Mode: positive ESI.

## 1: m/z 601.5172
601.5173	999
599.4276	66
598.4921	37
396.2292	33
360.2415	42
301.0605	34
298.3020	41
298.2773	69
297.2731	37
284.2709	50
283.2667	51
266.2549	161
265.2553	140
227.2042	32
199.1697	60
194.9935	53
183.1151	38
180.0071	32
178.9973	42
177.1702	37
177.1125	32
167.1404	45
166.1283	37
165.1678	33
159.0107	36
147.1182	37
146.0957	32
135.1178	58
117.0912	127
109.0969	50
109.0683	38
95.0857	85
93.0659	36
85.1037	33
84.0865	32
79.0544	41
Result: Small ions: 147.1182 C11H15+, 135.1178 C10H15+, 95.0857 C7H11+, 79.0544 C6H7+. Retention time: 9.0 min.

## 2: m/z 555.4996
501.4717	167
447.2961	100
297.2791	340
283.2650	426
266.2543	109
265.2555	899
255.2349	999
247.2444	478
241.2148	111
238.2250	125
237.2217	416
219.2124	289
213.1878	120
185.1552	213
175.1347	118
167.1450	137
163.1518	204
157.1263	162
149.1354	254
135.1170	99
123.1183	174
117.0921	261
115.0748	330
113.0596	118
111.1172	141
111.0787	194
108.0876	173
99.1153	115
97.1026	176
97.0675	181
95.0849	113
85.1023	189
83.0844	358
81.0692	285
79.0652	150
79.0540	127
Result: Ion formula probably C34H67O5+. Retention time: 9.0 min.

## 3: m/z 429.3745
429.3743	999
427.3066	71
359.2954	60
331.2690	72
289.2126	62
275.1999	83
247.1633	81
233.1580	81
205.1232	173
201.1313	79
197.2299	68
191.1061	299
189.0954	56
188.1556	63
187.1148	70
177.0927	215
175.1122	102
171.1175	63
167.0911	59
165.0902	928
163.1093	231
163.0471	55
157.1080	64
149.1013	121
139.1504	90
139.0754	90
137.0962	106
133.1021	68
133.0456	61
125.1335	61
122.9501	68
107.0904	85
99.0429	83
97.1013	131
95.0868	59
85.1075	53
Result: The ion is C29H49O2+. Retention time: 9.0 min.

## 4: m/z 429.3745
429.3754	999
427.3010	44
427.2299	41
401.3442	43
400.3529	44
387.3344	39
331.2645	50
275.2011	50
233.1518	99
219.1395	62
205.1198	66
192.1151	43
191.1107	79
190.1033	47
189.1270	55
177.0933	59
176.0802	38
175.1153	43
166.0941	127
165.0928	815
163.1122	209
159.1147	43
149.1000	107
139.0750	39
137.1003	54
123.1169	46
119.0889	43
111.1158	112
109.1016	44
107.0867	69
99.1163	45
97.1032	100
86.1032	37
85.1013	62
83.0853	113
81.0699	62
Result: The ion is C29H49O2+. Retention time: 9.0 min.

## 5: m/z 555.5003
501.4588	194
500.2021	162
297.2792	569 C19H37O2+
284.2704	181
283.2617	333
277.2604	165
265.2525	999 C18H33O+
256.2383	168
255.2314	685
247.2433	659 C18H31+
238.2296	268
237.2213	805 C16H29O+
227.1979	200
219.2123	388 C16H27+
199.1716	255
195.1717	278
177.1150	298
171.1397	304 C10H19O2+
163.8062	158
163.1540	275
149.1356	446
135.1167	385 C10H15+
131.0002	181
123.1198	213
121.1014	262 C9H13+
115.0756	259 C6H11O2+
111.0794	162
109.1003	188
107.0859	346 C8H11+
101.0972	181 C6H13O+
98.1048	255
97.1017	491 C7H13+
97.0653	252 C6H9O+
95.0831	158
85.1008	194 C6H13+
83.0861	614 C6H11+
Result: Ion formula probably C34H67O5+. (p = 0.85). Retention time: 9.0 min.

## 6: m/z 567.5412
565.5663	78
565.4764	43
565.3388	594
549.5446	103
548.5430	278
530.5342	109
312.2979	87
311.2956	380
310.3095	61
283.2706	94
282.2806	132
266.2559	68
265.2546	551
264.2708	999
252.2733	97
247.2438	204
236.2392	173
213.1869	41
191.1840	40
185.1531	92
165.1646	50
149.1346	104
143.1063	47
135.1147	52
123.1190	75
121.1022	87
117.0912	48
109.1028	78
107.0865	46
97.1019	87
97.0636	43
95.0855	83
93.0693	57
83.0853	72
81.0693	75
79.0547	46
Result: Small ions: 165.1646 C12H21+, 121.1022 C9H13+, 97.1019 C7H13+, 95.0855 C7H11+, 83.0853 C6H11+. Retention time: 9.1 min.

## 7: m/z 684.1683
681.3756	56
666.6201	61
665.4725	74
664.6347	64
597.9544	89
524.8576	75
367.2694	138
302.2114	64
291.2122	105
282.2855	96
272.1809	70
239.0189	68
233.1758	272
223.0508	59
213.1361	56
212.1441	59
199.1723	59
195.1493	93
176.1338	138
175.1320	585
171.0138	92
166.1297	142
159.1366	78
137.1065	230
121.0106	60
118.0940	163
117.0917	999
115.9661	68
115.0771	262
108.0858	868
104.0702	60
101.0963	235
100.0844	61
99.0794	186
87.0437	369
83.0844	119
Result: Small ions: 117.0917 C6H13O2+, 87.0437 C4H7O2+. Retention time: 9.1 min.

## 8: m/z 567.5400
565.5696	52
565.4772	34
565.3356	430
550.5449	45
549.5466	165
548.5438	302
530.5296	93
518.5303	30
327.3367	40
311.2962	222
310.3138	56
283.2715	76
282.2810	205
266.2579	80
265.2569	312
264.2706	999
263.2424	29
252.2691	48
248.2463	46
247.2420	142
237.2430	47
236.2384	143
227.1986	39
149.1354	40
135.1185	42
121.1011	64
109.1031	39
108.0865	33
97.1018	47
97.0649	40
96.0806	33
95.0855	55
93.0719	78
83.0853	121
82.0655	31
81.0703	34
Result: The ion is C36H71O4+. This scan alone may not settle the call. Some main peaks are unassigned, so the spectrum may be mixed. Retention time: 9.1 min.

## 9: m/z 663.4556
663.4540	736 precursor
661.5320	143
661.4852	56
648.6311	112
609.4026	74
608.3957	400
607.3948	999 C38H56O4P+ (loss of C4H8)
552.3356	148
551.3319	422 C34H48O4P+ (loss of C8H16)
551.2612	41
497.2797	79
496.2764	223 C30H41O4P+•
495.2639	435
495.2057	54
441.0290	40
440.2120	300 C26H33O4P+•
439.2045	898 C26H32O4P+
384.1465	187
383.1404	659
355.2809	42
350.9363	36
328.0833	64
327.0779	616
321.2578	50
307.1129	49 C23H15O+
265.1387	58
264.2693	42
252.0484	46
251.0477	225 C12H12O4P+
233.0331	36
215.0263	50
147.1181	113 C11H15+
119.0853	36
114.9960	34
108.0867	43
93.0732	35
Result: Likely Tris(2,4-di-tert-butylphenyl)phosphate, CC(C)(C)c1ccc(OP(=O)(Oc2ccc(C(C)(C)C)cc2C(C)(C)C)Oc2ccc(C(C)(C)C)cc2C(C)(C)C)c(C(C)(C)C)c1 (C42H63O4P, [M+H]+). Class: Organic phosphoric acids and derivatives. (p = 0.81). Retention time: 9.2 min.
Chance of each structure for C42H63O4P [M+H]+: Tris(2,4-di-tert-butylphenyl)phosphate, CC(C)(C)c1ccc(OP(=O)(Oc2ccc(C(C)(C)C)cc2C(C)(C)C)Oc2ccc(C(C)(C)C)cc2C(C)(C)C)c(C(C)(C)C)c1 (0.81); something else (0.19)

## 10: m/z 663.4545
663.4547	997 precursor
661.5332	156
661.4423	40
609.3902	86
608.3965	254
607.3890	809
553.3444	43 C34H50O4P+ (loss of C8H14)
552.3353	210
551.3318	397 C34H48O4P+ (loss of C8H16)
551.2824	53
497.2917	47
496.2685	120
495.2660	831 C30H40O4P+ (loss of C12H24)
441.2188	34
440.2041	190
439.2050	999 C26H32O4P+
439.1517	46
389.8141	34
385.1488	43
384.1454	139
383.1414	613 C22H24O4P+
345.2413	41
328.0812	97
327.0798	561 C18H16O4P+
295.1885	46
252.2717	35
252.2439	34
251.0510	334
233.0342	39
215.0255	66
153.0741	43
151.1509	35
147.1120	59
101.0679	35
85.1025	33
83.0856	46 C6H11+
Result: Likely Tris(2,4-di-tert-butylphenyl)phosphate, CC(C)(C)c1ccc(OP(=O)(Oc2ccc(C(C)(C)C)cc2C(C)(C)C)Oc2ccc(C(C)(C)C)cc2C(C)(C)C)c(C(C)(C)C)c1 (C42H63O4P, [M+H]+). Class: Organic phosphoric acids and derivatives. (p = 0.79). Retention time: 9.2 min.
Chance of each structure for C42H63O4P [M+H]+: Tris(2,4-di-tert-butylphenyl)phosphate, CC(C)(C)c1ccc(OP(=O)(Oc2ccc(C(C)(C)C)cc2C(C)(C)C)Oc2ccc(C(C)(C)C)cc2C(C)(C)C)c(C(C)(C)C)c1 (0.79); something else (0.21)

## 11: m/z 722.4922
708.5756	20
685.4324	84
665.4619	104
664.4591	434
663.4536	999 C42H64O4P+ (loss of C2H5NO)
663.3371	35
609.3911	41
608.3923	122 C37H55NO4P+ (loss of C7H14O)
607.3932	292 C38H56O4P+ (loss of C6H13NO)
552.3299	19
551.3273	154
546.5309	32
528.5146	23
497.2670	45
496.2669	251
495.2658	694 C30H40O4P+
440.2063	143
439.2034	462 C26H32O4P+
409.2801	21
384.1528	53
383.1403	239
380.2574	17
328.0839	76
327.0788	493 C18H16O4P+
309.0725	26
307.1078	28
280.2614	36
262.2509	65
251.0483	123 C12H12O4P+
233.0370	20
228.2196	23
147.1184	49 C11H15+
133.0975	18
132.1009	19
131.0847	22
117.0897	19
Result: Ion formula probably C44H69NO5P+. (p = 0.58). Retention time: 9.2 min.

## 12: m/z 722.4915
686.4314	25
685.4432	56
665.4652	72
664.4574	387
663.4559	999 C42H64O4P+ (loss of C2H5NO)
609.4058	34
608.4041	123
607.3898	329
552.3321	69
551.3322	147 C34H48O4P+ (loss of C10H21NO)
497.2667	37
496.2711	314
495.2680	784 C30H40O4P+
495.1901	36
441.2100	49
440.2074	144
439.2039	595 C26H32O4P+
385.1487	51
384.1518	67
383.1436	213
380.1676	24
328.0833	148
327.0790	439 C18H16O4P+
307.1157	40
291.1607	24
262.2519	29
251.0486	220 C12H12O4P+
233.0351	32
193.1783	23
148.1196	29
147.1219	30
141.0697	23
133.1001	24
132.1024	45
115.0755	22
86.0952	27
Result: Ion formula probably C44H69NO5P+. (p = 0.58). Retention time: 9.2 min.

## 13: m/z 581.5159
578.5239	235
562.5980	191
545.4846	137
298.2856	366
297.2808	775 C19H37O2+
283.2625	173
268.3029	335
266.2571	201
265.2545	999 C18H33O+
264.2425	145
263.2363	870
247.2409	539
245.2290	687
221.2311	141
193.1603	159 C13H21O+
185.1590	285
181.1599	167 C12H21O+
177.1635	159
175.1483	207 C13H19+
167.1439	169 C11H19O+
165.1651	270 C12H21+
153.1273	246 C10H17O+
149.1319	264
147.1171	232 C11H15+
135.1154	138
125.1340	180 C9H17+
123.1170	165 C9H15+
121.1023	274 C9H13+
111.1179	380 C8H15+
111.0830	195
107.0851	191 C8H11+
97.1011	877 C7H13+
95.0855	582 C7H11+
83.0855	676 C6H11+
81.0708	188 C6H9+
79.0562	156
Result: Likely formula C36H68O5 ([M+H]+, ion C36H69O5+). (p = 0.75). Retention time: 9.2 min.
Chance of each structure for C36H68O5 [M+H]+: [(Z,12R)-12-hydroxyoctadec-9-enoyl] 12-hydroxyoctadecanoate, CCCCCCC(O)CC=CCCCCCCCC(=O)OC(=O)CCCCCCCCCCC(O)CCCCCC (0.36); 12-[(Z,12R)-12-hydroxyoctadec-9-enoyl]oxyoctadecanoic acid, CCCCCCC(O)CC=CCCCCCCCC(=O)OC(CCCCCC)CCCCCCCCCCC(=O)O (0.11); 10-[(E)-17-carboxyheptadec-6-en-9-yl]oxyoctadecanoic acid, CCCCCC=CCC(CCCCCCCCC(=O)O)OC(CCCCCCCC)CCCCCCCCC(=O)O (0.03); something else (0.50)

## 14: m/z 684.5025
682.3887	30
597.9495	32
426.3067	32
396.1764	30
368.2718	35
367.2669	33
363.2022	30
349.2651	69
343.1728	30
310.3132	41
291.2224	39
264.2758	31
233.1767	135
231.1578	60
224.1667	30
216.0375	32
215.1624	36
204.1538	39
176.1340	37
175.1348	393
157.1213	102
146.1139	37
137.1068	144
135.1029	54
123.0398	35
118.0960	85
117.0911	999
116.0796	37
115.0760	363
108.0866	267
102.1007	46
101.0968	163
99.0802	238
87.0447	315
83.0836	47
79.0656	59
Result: Small ions: 135.1029 C6H15O3+, 115.0760 C6H11O2+, 101.0968 C6H13O+, 87.0447 C4H7O2+. Retention time: 9.2 min.

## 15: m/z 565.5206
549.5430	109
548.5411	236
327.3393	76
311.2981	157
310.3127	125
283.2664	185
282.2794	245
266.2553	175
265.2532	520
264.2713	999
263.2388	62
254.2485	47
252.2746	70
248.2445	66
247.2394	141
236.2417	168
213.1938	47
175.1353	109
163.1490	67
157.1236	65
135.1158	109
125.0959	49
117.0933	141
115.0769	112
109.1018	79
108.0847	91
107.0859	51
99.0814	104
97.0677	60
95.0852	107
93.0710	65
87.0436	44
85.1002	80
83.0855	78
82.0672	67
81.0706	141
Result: Ion formula probably C36H69O4+. Some main peaks are unassigned, so the spectrum may be mixed. Retention time: 9.2 min.

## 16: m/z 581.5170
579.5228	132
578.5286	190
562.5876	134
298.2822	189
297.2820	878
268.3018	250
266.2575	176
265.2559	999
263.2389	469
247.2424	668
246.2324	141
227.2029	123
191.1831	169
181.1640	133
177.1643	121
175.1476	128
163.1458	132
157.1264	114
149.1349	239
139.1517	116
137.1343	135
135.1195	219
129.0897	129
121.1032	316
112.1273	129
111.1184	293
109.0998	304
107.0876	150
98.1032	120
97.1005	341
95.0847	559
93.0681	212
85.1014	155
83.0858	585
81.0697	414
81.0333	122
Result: Ion formula probably C36H69O5+. Some main peaks are unassigned, so the spectrum may be mixed. Retention time: 9.2 min.

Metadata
Organism or sample type: Homo sapiens
Instrument: maXis
Study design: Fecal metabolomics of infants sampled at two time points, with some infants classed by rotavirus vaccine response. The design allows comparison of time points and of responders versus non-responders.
Run details: extract: ethanol extraction; clinical group: rotavirus vaccine non-responder; material: stool; recent antibiotic use: Never
Project: CMI - UVA Fecal Metabolomics 10.11.2018
